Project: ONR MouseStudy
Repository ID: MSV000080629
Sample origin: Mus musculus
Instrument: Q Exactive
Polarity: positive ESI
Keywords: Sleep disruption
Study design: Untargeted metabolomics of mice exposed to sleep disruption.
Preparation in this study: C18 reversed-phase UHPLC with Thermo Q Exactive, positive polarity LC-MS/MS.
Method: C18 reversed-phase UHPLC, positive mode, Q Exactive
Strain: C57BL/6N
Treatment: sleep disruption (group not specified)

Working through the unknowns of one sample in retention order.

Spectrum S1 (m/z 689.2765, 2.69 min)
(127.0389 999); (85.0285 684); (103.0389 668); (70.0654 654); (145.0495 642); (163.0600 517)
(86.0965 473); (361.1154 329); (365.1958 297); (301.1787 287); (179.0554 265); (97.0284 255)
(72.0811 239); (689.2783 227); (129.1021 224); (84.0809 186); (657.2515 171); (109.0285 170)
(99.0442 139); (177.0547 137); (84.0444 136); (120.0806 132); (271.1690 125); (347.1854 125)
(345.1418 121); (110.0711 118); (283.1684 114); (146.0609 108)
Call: Tentative composition C34H42N4NaO10+. This ion alone may not settle the call. (p = 0.63).
Fragment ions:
- 70.0654 C4H8N+
- 72.0811 C4H10N+
- 84.0444 C4H6NO+
- 84.0809 C5H10N+
- 85.0285 C4H5O2+
- 86.0965 C5H12N+
- 97.0284 C5H5O2+
- 99.0442 C5H7O2+
- 103.0389 C4H7O3+
- 109.0285 C6H5O2+
- 110.0711 C5H8N3+
- 120.0806 C8H10N+
- 127.0389 C6H7O3+
- 129.1021 C6H13N2O+
- 146.0609 C9H8NO+
- 177.0547 C10H9O3+
- 271.1690 C18H23O2+
- 657.2515 C33H38N4NaO9+ (CH4O lost)
- 689.2783 C34H42N4NaO10+ precursor

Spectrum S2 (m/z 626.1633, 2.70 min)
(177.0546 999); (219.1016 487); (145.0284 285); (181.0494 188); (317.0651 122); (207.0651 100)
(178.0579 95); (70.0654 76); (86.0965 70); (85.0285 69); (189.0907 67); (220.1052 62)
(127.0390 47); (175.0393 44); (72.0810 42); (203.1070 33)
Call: Small ions: 86.0965 C5H12N+, 85.0285 C4H5O2+, 70.0654 C4H8N+.

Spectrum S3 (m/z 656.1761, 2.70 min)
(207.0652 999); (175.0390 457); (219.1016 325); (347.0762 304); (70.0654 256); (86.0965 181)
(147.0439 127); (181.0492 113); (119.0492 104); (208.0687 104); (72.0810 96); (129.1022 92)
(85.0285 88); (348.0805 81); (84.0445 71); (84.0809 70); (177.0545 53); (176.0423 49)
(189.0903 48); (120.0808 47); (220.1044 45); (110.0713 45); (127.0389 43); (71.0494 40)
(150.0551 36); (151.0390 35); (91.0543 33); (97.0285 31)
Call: Tentative composition C28H34NO17+. (p = 0.80).
Fragment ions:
- 71.0494 C4H7O+
- 85.0285 C4H5O2+
- 119.0492 C8H7O+
- 127.0389 C6H7O3+
- 147.0439 C9H7O2+
- 175.0390 C10H7O3+
- 177.0545 C10H9O3+
- 181.0492 C9H9O4+
- 189.0903 C12H13O2+
- 207.0652 C11H11O4+
- 219.1016 C13H15O3+
- 347.0762 C17H15O8+

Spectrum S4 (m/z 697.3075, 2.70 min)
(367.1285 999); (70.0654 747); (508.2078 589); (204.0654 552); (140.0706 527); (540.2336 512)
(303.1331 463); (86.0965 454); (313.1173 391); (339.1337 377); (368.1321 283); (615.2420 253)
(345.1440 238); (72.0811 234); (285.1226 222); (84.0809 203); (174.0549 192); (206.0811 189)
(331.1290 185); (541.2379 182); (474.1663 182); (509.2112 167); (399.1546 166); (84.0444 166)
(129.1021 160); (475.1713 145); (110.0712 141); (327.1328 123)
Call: Small ions: 86.0965 C5H12N+, 84.0809 C5H10N+, 84.0444 C4H6NO+, 72.0811 C4H10N+, 70.0654 C4H8N+.

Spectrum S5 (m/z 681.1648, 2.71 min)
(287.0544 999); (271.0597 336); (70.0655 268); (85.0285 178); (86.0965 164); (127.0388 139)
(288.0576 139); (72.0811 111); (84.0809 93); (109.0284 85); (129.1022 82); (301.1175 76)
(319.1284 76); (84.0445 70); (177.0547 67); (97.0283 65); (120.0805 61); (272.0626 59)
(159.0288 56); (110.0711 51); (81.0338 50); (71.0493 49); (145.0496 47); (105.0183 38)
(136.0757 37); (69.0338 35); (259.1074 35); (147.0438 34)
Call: Small ions: 120.0805 C8H10N+, 86.0965 C5H12N+, 85.0285 C4H5O2+, 84.0809 C5H10N+, 84.0445 C4H6NO+, 81.0338 C5H5O+, 72.0811 C4H10N+, 70.0655 C4H8N+.

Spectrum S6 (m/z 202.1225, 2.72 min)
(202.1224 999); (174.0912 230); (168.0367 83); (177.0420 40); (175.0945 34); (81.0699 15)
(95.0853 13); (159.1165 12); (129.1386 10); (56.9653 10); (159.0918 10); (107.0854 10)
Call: C13H16NO+; most likely C13H15NO as [M+H]+. No structure assigned. A better scan would help confirm this. (p = 0.79).
Fragment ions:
- 81.0699 C6H9+ (C7H7NO lost)
- 95.0853 C7H11+ (C6H5NO lost)
- 107.0854 C8H11+ (C5H5NO lost)
- 159.1165 C12H15+ (HNCO lost)
- 174.0912 C11H12NO+ (C2H4 lost)
- 202.1224 C13H16NO+ precursor
Possible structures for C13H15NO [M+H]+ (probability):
- 6-ethoxy-2,4-dimethylquinoline, CCOc1ccc2nc(C)cc(C)c2c1: 0.41
- something else: 0.59

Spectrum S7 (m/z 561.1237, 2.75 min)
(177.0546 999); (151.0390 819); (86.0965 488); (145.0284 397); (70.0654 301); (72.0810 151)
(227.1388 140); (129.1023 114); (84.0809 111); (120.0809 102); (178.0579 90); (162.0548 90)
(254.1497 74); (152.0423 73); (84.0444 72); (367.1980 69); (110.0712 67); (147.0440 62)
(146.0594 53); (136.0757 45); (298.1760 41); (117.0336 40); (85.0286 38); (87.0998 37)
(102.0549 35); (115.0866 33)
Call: Small ions: 120.0809 C8H10N+, 86.0965 C5H12N+, 84.0809 C5H10N+, 84.0444 C4H6NO+, 72.0810 C4H10N+, 70.0654 C4H8N+.

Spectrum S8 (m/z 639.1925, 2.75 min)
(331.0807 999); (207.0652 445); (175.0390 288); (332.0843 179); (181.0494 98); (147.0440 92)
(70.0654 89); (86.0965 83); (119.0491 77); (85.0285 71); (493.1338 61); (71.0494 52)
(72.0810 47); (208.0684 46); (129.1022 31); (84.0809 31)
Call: C29H35O16+; most likely C29H34O16 as [M+H]+. No structure assigned. Likely class: Flavonoids. (p = 0.74).
Fragment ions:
- 71.0494 C4H7O+
- 85.0285 C4H5O2+
- 119.0491 C8H7O+
- 147.0440 C9H7O2+
- 175.0390 C10H7O3+
- 181.0494 C9H9O4+
- 207.0652 C11H11O4+
- 331.0807 C17H15O7+
- 493.1338 C23H25O12+ (C6H10O4 lost)
